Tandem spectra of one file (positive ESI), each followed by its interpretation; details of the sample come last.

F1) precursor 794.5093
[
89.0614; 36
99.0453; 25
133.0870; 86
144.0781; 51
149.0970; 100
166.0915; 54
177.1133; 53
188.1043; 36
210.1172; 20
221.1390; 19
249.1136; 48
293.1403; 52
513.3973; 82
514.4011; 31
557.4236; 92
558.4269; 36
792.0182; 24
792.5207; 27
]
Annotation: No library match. No confident formula. Fragments with one fitting formula: 89.0614 C4H9O2+. Elutes at 595 s.

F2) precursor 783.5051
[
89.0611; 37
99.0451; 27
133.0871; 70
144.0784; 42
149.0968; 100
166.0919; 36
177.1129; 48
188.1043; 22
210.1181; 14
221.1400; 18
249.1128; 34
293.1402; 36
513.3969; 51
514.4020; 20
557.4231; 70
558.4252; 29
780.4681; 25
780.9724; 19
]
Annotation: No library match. No confident formula. Fragments with one fitting formula: 89.0611 C4H9O2+. Elutes at 596 s.

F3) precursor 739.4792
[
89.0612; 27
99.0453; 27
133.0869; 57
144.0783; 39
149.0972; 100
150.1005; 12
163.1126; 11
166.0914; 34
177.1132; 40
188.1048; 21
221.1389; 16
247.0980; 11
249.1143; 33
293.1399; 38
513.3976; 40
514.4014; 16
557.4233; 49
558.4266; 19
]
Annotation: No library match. No confident formula. Fragments with one fitting formula: 89.0612 C4H9O2+. Elutes at 598 s.

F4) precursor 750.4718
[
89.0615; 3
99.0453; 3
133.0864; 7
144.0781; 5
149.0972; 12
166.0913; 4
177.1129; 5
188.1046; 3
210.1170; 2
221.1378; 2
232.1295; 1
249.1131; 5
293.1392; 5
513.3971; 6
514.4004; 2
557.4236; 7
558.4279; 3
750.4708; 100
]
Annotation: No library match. No confident formula. Fragments with one fitting formula: 89.0615 C4H9O2+. Elutes at 599 s.

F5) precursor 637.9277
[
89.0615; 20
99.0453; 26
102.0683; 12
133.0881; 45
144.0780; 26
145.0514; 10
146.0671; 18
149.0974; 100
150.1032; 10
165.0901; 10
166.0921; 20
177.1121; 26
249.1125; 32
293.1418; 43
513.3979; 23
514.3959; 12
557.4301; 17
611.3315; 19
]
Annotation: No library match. No confident formula. Fragments with one fitting formula: 89.0615 C4H9O2+. Elutes at 604 s.

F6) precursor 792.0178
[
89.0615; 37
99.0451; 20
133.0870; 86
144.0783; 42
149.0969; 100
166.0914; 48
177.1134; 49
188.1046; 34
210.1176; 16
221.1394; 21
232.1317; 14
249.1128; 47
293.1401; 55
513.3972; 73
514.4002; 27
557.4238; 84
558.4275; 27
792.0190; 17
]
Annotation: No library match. No confident formula. Fragments with one fitting formula: 89.0615 C4H9O2+. Elutes at 596 s.

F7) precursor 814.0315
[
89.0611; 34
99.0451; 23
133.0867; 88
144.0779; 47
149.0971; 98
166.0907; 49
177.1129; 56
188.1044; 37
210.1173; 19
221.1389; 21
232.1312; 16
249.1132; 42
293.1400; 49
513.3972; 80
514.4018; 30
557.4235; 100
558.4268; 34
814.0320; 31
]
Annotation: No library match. No confident formula. Fragments with one fitting formula: 89.0611 C4H9O2+. Elutes at 594 s.

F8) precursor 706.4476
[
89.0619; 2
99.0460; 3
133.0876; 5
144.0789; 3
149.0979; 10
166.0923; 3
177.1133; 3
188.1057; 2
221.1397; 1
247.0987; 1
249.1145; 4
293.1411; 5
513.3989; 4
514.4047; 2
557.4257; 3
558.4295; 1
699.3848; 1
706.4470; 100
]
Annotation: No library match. Formula candidates: C39H65NO8P+ (91% of fragment height). Fragments with one fitting formula: 89.0619 C4H9O2+. Elutes at 600 s.

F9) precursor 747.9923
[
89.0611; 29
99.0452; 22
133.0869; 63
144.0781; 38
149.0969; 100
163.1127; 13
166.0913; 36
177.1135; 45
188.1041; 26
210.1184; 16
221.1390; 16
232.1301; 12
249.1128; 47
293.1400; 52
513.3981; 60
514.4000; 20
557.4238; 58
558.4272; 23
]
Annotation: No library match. No confident formula. Fragments with one fitting formula: 89.0611 C4H9O2+. Elutes at 598 s.

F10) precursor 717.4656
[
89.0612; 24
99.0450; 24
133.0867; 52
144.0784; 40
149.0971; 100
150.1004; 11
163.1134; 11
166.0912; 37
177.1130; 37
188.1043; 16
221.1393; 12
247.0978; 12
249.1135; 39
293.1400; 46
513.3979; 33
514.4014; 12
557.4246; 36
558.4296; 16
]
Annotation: Best ion formula, uncertain: C34H69O15+. The call may need more than this one scan. Elutes at 599 s.
Ranked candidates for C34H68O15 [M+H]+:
CCCCCCCC(=O)OCCOCCOCCOCCOCCOCCOCCOCCOCCOCCOCCOCCOCCO 0.22
CCCCC(CC)C(=O)OCCOCCOCCOCCOCCOCCOCCOCCOCCOCCOCCOCCOCCO 0.13
other 0.65

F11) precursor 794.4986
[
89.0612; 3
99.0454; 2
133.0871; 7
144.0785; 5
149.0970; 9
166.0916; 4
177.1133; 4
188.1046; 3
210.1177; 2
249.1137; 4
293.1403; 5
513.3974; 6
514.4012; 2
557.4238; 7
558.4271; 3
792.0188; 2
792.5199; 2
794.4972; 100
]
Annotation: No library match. No confident formula. Fragments with one fitting formula: 89.0612 C4H9O2+. Elutes at 595 s.

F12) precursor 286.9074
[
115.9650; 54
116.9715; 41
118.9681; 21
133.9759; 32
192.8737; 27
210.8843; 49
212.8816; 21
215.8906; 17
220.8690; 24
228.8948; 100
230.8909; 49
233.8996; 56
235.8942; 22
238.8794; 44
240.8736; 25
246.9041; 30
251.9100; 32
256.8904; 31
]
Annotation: Reads as inorganic or metal-containing ion. Elutes at 625 s.

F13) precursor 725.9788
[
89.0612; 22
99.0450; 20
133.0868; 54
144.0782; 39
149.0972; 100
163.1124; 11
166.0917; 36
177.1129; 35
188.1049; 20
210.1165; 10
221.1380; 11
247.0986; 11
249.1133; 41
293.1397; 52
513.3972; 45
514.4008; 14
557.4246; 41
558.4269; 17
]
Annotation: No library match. No confident formula. Fragments with one fitting formula: 89.0612 C4H9O2+. Elutes at 600 s.

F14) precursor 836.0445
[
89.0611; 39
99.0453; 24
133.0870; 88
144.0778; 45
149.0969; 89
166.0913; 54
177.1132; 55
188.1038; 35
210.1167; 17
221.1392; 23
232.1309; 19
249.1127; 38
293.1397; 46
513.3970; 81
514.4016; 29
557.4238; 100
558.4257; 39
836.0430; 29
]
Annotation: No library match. No confident formula. Fragments with one fitting formula: 89.0611 C4H9O2+. Elutes at 595 s.

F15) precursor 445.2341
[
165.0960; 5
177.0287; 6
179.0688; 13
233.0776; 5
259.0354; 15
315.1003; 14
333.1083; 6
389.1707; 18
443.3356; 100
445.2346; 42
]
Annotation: Best ion formula, uncertain: C20H39NaO7P+. Elutes at 628 s.

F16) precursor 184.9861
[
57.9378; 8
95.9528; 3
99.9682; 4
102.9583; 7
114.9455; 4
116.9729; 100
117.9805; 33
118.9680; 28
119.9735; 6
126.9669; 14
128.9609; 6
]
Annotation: Reads as inorganic or metal-containing ion. Elutes at 633 s.

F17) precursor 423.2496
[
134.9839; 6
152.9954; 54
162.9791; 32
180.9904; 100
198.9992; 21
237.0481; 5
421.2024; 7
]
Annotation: [M+H]+ of C20H39O7P; best candidate, uncertain: dibutyl 2-dibutoxyphosphorylbutanedioate, CCCCOC(=O)CC(C(=O)OCCCC)P(=O)(OCCCC)OCCCC. Class: Organic phosphonic acids and derivatives. Elutes at 627 s.
Ranked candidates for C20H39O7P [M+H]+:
dibutyl 2-dibutoxyphosphorylbutanedioate, CCCCOC(=O)CC(C(=O)OCCCC)P(=O)(OCCCC)OCCCC 0.63
other 0.37

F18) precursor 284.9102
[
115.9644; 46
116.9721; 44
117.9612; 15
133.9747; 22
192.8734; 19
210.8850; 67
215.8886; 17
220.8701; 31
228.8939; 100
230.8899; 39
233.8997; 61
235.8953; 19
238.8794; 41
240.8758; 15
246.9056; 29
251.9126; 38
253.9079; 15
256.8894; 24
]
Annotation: Reads as inorganic or metal-containing ion. Elutes at 620 s.

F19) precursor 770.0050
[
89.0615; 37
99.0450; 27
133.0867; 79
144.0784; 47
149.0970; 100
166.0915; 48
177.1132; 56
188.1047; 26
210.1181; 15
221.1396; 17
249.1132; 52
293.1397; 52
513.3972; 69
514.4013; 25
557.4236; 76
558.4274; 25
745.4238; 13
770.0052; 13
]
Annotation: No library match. No confident formula. Fragments with one fitting formula: 89.0615 C4H9O2+. Elutes at 598 s.

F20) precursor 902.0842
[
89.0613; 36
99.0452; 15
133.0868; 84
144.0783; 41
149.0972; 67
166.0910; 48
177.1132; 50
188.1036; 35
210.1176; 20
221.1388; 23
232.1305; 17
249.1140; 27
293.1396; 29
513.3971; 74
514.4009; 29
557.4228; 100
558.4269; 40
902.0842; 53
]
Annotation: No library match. No confident formula. Fragments with one fitting formula: 89.0613 C4H9O2+. Elutes at 591 s.

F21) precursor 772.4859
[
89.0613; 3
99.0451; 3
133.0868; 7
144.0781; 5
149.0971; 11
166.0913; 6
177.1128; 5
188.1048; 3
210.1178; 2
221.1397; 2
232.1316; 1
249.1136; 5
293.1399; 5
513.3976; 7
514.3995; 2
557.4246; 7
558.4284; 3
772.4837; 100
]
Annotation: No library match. No confident formula. Fragments with one fitting formula: 89.0613 C4H9O2+. Elutes at 597 s.

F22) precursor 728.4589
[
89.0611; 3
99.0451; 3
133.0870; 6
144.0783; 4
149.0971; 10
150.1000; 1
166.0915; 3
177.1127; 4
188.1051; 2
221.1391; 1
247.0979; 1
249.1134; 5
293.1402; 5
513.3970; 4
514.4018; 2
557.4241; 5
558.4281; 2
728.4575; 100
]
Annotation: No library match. No confident formula. Fragments with one fitting formula: 89.0611 C4H9O2+. Elutes at 599 s.

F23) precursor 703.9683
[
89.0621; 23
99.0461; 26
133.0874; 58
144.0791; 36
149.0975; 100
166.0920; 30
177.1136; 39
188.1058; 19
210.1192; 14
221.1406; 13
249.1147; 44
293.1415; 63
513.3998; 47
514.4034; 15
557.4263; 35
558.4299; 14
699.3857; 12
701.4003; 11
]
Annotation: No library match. No confident formula. Fragments with one fitting formula: 99.0461 C5H7O2+. Elutes at 601 s.

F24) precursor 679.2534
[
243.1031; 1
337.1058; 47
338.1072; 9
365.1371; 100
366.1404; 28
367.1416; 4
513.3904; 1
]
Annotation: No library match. Formula candidates: C40H39O10+ (96% of fragment height). Elutes at 615 s.

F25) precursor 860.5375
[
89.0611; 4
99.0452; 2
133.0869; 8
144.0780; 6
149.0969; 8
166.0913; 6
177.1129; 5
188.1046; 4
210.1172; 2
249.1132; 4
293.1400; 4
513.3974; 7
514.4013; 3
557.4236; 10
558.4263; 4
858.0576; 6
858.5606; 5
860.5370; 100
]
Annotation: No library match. No confident formula. Fragments with one fitting formula: 89.0611 C4H9O2+. Elutes at 592 s.

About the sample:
Organism or sample type: Homo sapiens
Instrument: maXis
Preparation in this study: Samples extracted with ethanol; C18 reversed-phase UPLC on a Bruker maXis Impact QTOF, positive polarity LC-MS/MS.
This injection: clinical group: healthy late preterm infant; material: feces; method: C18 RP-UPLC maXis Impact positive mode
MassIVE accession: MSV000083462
